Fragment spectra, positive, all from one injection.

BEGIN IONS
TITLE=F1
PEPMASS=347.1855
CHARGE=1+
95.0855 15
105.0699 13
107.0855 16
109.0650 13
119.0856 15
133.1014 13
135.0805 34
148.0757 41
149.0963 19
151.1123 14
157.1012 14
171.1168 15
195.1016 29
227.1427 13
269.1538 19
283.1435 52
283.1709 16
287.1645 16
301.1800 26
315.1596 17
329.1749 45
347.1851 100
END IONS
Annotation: The ion is C20H27O5+. Observed at 7.7 min.
Peak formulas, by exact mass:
347.1851 C20H27O5+ precursor
329.1749 C20H25O4+ loss of H2O
315.1596 C19H23O4+ loss of CH4O
301.1800 C19H25O3+ loss of CH2O2
287.1645 C18H23O3+ loss of C2H4O2
269.1538 C18H21O2+ loss of C2H6O3
227.1427 C16H19O+
195.1016 C11H15O3+
171.1168 C13H15+
157.1012 C12H13+
151.1123 C10H15O+
149.0963 C10H13O+
135.0805 C9H11O+
133.1014 C10H13+
119.0856 C9H11+
109.0650 C7H9O+
107.0855 C8H11+
105.0699 C8H9+
95.0855 C7H11+

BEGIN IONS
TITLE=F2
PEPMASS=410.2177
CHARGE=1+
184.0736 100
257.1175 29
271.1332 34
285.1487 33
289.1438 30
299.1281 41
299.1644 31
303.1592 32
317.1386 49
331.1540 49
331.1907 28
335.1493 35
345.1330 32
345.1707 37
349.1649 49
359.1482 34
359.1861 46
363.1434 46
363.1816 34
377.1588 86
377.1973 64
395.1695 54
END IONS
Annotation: Tentative formulas, best first: C21H32NO7+ (score 0.50, explains 69%). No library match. Observed at 7.0 min.

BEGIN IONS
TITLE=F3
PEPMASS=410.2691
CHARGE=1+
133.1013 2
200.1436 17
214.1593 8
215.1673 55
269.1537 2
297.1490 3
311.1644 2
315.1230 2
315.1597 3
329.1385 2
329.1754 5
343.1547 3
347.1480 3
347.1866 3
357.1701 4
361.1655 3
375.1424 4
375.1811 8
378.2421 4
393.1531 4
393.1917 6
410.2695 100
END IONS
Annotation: Tentatively COC(=O)C=C1CCC2C3CC=C4C=C(N5CCCC5)CCC4(C)C3C(=O)CC12C or a related isomer (C26H35NO3, [M+H]+). Observed at 6.8 min.
Chance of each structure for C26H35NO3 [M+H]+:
COC(=O)C=C1CCC2C3CC=C4C=C(N5CCCC5)CCC4(C)C3C(=O)CC12C 0.16
none of these 0.84
Peak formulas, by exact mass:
410.2695 C26H36NO3+ precursor
378.2421 C25H32NO2+ loss of CH4O
311.1644 C20H23O3+ loss of C6H13N
297.1490 C19H21O3+
215.1673 C15H21N+•
214.1593 C15H20N+
200.1436 C14H18N+

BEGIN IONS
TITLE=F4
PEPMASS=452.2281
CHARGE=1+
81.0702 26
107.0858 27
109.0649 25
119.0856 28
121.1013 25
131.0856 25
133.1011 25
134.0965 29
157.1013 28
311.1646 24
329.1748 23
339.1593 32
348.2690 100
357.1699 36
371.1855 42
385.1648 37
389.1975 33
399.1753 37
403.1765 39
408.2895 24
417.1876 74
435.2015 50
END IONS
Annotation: The ion is C23H34NO8+. Observed at 7.6 min.
Peak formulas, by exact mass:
435.2015 C23H31O8+ loss of NH3
403.1765 C22H27O7+ loss of CH7NO
385.1648 C22H25O6+ loss of CH9NO2
371.1855 C22H27O5+ loss of CH7NO3
357.1699 C21H25O5+ loss of C2H9NO3
339.1593 C21H23O4+
329.1748 C20H25O4+
311.1646 C20H23O3+
157.1013 C12H13+
133.1011 C10H13+
131.0856 C10H11+
121.1013 C9H13+
119.0856 C9H11+
109.0649 C7H9O+
107.0858 C8H11+
81.0702 C6H9+

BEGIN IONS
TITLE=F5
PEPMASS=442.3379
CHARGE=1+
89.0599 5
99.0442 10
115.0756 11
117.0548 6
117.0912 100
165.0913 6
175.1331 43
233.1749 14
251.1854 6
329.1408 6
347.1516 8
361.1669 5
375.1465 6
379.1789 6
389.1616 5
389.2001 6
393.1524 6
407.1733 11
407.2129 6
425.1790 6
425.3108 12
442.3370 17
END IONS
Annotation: Tentatively PPG (7), CC(O)COC(C)COC(C)COC(C)COC(C)COC(C)COC(C)CO (C21H44O8, [M+NH4]+). Observed at 6.8 min.
Chance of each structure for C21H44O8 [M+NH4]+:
PPG (7), CC(O)COC(C)COC(C)COC(C)COC(C)COC(C)COC(C)CO 0.69
CC(O)COCC(C)OCC(C)OCC(C)OCC(C)OCC(C)OCC(C)O 0.04
none of these 0.27
Peak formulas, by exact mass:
442.3370 C21H48NO8+ precursor
425.3108 C21H45O8+ loss of NH3
251.1854 C12H27O5+
233.1749 C12H25O4+
175.1331 C9H19O3+
165.0913 C10H13O2+
117.0912 C6H13O2+
117.0548 C5H9O3+
115.0756 C6H11O2+
99.0442 C5H7O2+
89.0599 C4H9O2+

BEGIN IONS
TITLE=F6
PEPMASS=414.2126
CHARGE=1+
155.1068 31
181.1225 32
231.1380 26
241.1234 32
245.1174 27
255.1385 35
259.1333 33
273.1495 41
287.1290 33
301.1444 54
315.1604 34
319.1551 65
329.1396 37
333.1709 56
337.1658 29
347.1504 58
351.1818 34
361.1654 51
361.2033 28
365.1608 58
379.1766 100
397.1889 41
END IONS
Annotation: Mass differences fit H2O + NH3 to 379.1766. Fragments with one fitting formula: 155.1068 C9H15O2+. No formula scored well. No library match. Observed at 7.1 min.

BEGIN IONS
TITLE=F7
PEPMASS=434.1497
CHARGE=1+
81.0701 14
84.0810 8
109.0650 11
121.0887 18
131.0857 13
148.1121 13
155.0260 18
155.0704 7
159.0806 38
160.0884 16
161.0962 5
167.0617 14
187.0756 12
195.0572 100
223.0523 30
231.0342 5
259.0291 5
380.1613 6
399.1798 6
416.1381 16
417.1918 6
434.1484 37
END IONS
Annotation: Tentative formulas, best first: C18H30NO7P2+ (score 0.54, explains 91%). Top candidate: [M+H]+ of C18H29NO7P2. If C18H30NO7P2+: fragment formulas: 416.1381 C18H28NO6P2+, 259.0291 C10H13O4P2+, 231.0342 C9H13O3P2+, 223.0523 C11H12O3P+, 187.0756 C12H11O2+, 161.0962 C11H13O+, 159.0806 C11H11O+, 155.0704 C8H11O3+, 148.1121 C10H14N+, 131.0857 C10H11+, 109.0650 C7H9O+, 84.0810 C5H10N+, 81.0701 C6H9+. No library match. Observed at 7.2 min.

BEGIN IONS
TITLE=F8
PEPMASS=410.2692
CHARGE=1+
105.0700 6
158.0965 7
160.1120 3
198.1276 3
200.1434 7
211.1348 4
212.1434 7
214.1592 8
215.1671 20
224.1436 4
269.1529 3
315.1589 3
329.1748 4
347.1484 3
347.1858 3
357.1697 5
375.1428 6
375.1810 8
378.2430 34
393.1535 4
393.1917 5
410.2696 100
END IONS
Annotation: Tentatively COC(=O)C=C1CCC2C3CC=C4C=C(N5CCCC5)CCC4(C)C3C(=O)CC12C or a related isomer (C26H35NO3, [M+H]+). Observed at 6.7 min.
Chance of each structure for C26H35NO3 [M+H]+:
COC(=O)C=C1CCC2C3CC=C4C=C(N5CCCC5)CCC4(C)C3C(=O)CC12C 0.16
none of these 0.84
Peak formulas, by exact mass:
410.2696 C26H36NO3+ precursor
378.2430 C25H32NO2+ loss of CH4O
269.1529 C18H21O2+
224.1436 C16H18N+
215.1671 C15H21N+•
214.1592 C15H20N+
212.1434 C15H18N+
200.1434 C14H18N+
198.1276 C14H16N+
160.1120 C11H14N+
158.0965 C11H12N+
105.0700 C8H9+

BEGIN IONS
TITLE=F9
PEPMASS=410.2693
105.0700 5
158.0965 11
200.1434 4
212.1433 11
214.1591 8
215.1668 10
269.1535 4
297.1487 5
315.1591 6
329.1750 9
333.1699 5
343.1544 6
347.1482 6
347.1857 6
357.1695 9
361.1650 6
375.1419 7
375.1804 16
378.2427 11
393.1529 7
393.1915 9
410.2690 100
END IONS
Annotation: Ion formula probably C26H36NO3+. Observed at 6.9 min.
Peak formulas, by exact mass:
410.2690 C26H36NO3+ precursor
378.2427 C25H32NO2+ loss of CH4O
297.1487 C19H21O3+
269.1535 C18H21O2+
215.1668 C15H21N+•
214.1591 C15H20N+
212.1433 C15H18N+
200.1434 C14H18N+
158.0965 C11H12N+
105.0700 C8H9+

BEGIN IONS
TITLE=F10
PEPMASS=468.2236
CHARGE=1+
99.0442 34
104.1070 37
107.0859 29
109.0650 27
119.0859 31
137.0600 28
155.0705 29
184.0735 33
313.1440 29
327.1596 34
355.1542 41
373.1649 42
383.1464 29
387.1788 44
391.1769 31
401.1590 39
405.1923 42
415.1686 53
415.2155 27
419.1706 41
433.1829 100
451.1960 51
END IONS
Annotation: Fragments with one fitting formula: 155.0705 C8H11O3+, 137.0600 C8H9O2+, 119.0859 C9H11+, 109.0650 C7H9O+, 107.0859 C8H11+, 104.1070 C5H14NO+, 99.0442 C5H7O2+. No formula scored well. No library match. Observed at 6.9 min.

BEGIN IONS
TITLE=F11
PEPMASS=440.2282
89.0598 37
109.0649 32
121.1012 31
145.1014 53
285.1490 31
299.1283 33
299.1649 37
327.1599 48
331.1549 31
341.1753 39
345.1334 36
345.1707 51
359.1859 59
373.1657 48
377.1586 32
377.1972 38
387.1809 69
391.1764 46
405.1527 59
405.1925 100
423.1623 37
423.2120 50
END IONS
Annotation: C22H34NO8+; most likely C22H30O8 as [M+NH4]+. No structure assigned. Observed at 6.8 min.
Peak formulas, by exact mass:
391.1764 C21H27O7+ loss of CH7NO
387.1809 C22H27O6+ loss of 2 H2O + NH3
377.1972 C21H29O6+ loss of CH5NO2
373.1657 C21H25O6+ loss of CH9NO2
359.1859 C21H27O5+ loss of CH7NO3
345.1707 C20H25O5+ loss of C2H9NO3
345.1334 C19H21O6+ loss of C3H13NO2
341.1753 C21H25O4+ loss of CH9NO4
331.1549 C19H23O5+
327.1599 C20H23O4+
299.1649 C19H23O3+
145.1014 C11H13+
121.1012 C9H13+
109.0649 C7H9O+
89.0598 C4H9O2+

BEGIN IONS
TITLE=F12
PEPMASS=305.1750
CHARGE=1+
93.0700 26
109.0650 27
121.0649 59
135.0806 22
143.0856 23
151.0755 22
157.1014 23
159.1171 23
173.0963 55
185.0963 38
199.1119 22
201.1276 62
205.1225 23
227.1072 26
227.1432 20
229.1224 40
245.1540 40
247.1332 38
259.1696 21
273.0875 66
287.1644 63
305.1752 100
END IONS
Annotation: The ion is C18H25O4+. Observed at 7.4 min.
Peak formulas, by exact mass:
305.1752 C18H25O4+ precursor
287.1644 C18H23O3+ loss of H2O
259.1696 C17H23O2+ loss of CH2O2
247.1332 C15H19O3+ loss of C3H6O
245.1540 C16H21O2+ loss of C2H4O2
229.1224 C15H17O2+ loss of C3H8O2
227.1432 C16H19O+ loss of C2H6O3
227.1072 C15H15O2+ loss of C3H10O2
205.1225 C13H17O2+
201.1276 C14H17O+
199.1119 C14H15O+
185.0963 C13H13O+
173.0963 C12H13O+
159.1171 C12H15+
157.1014 C12H13+
151.0755 C9H11O2+
143.0856 C11H11+
135.0806 C9H11O+
121.0649 C8H9O+
109.0650 C7H9O+
93.0700 C7H9+

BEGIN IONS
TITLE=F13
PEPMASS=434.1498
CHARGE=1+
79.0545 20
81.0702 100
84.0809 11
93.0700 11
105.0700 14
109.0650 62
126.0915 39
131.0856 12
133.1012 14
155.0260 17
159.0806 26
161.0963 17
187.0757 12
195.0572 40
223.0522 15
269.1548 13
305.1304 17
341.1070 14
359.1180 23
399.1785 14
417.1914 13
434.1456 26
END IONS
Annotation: Mass differences fit C2H5NO2 to 359.1180. Fragments with one fitting formula: 133.1012 C10H13+, 131.0856 C10H11+, 126.0915 C7H12NO+, 109.0650 C7H9O+, 105.0700 C8H9+, 93.0700 C7H9+, 84.0809 C5H10N+, 81.0702 C6H9+, 79.0545 C6H7+. No formula scored well. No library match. Observed at 7.3 min.

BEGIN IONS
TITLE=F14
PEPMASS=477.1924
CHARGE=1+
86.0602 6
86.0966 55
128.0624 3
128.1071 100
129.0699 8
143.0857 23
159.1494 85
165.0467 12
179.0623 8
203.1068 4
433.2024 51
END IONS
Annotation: Mass differences fit CO2 to 433.2024. Fragments with one fitting formula: 159.1494 C8H19N2O+, 143.0857 C11H11+, 129.0699 C10H9+, 128.1071 C7H14NO+, 86.0966 C5H12N+, 86.0602 C4H8NO+. No formula scored well. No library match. Observed at 6.8 min.

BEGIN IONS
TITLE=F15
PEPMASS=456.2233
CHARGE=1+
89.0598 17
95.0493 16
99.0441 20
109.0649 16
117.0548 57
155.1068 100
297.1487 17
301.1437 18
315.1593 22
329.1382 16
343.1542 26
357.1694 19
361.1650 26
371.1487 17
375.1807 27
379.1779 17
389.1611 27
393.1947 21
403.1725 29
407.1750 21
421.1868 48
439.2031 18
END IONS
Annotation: C22H34NO9+; most likely C22H30O9 as [M+NH4]+. No structure assigned. Observed at 6.7 min.
Peak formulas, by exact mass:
421.1868 C22H29O8+ loss of H2O + NH3
375.1807 C21H27O6+ loss of CH7NO3
371.1487 C21H23O6+ loss of CH11NO3
361.1650 C20H25O6+ loss of C2H9NO3
357.1694 C21H25O5+ loss of CH9NO4
343.1542 C20H23O5+
329.1382 C19H21O5+
315.1593 C19H23O4+
297.1487 C19H21O3+
155.1068 C9H15O2+
117.0548 C5H9O3+
109.0649 C7H9O+
99.0441 C5H7O2+
95.0493 C6H7O+
89.0598 C4H9O2+

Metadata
Source given for the study: Ocean Environmental Samples
Instrument: Q Exactive
Study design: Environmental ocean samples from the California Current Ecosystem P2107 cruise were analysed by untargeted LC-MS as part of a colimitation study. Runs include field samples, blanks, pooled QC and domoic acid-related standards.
Method: Q Exactive
Project: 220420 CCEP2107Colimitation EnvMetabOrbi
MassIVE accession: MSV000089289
